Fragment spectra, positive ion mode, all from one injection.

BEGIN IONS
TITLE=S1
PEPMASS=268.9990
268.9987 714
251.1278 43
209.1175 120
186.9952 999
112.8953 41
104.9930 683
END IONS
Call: Likely salt cluster ion: C6H9O6Na4+. Confidence 0.97. It comes off at 0.4 min.

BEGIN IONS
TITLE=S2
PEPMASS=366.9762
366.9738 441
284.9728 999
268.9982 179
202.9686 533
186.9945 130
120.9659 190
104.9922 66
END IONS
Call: Likely inorganic or metal-containing ion. Confidence 0.80. It comes off at 0.4 min.

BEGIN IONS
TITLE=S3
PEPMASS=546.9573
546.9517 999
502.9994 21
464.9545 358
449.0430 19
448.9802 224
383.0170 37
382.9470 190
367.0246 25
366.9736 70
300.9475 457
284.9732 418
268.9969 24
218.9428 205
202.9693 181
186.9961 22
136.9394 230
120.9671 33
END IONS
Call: Likely inorganic or metal-containing ion. Confidence 0.80. It comes off at 0.4 min.

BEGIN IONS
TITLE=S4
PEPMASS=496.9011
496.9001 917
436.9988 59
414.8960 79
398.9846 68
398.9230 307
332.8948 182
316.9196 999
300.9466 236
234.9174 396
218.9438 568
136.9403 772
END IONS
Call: Likely inorganic or metal-containing ion. Confidence 0.80. It comes off at 0.4 min.

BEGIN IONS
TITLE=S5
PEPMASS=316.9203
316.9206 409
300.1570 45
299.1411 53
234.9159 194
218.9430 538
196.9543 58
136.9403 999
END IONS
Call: Likely salt cluster ion: C4H9O8PNaK2+. Confidence 0.97. It comes off at 0.4 min.

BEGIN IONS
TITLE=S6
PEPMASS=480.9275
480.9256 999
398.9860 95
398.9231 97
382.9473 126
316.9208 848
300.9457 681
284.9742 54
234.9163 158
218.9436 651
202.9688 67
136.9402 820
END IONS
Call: Likely inorganic or metal-containing ion. Confidence 0.80. It comes off at 0.4 min.

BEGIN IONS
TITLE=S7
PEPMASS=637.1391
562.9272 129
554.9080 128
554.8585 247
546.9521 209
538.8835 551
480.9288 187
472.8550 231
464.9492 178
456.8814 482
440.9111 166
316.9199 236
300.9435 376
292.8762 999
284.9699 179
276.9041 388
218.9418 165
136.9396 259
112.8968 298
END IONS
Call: Best ion formula, uncertain: C34H31Cl2O8+. Another ion of the same compound would help confirm this. Much of the strong signal is not assigned to this ion. It comes off at 0.4 min.

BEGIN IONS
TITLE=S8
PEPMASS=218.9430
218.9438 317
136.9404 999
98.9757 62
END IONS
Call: Likely inorganic or metal-containing ion. Confidence 0.80. It comes off at 0.4 min.

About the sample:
Organism or sample type: Homo sapiens
Clinical group: scleroderma, high risk, borderline pulmonary pressures
Treatment: rest
Material: plasma
Method: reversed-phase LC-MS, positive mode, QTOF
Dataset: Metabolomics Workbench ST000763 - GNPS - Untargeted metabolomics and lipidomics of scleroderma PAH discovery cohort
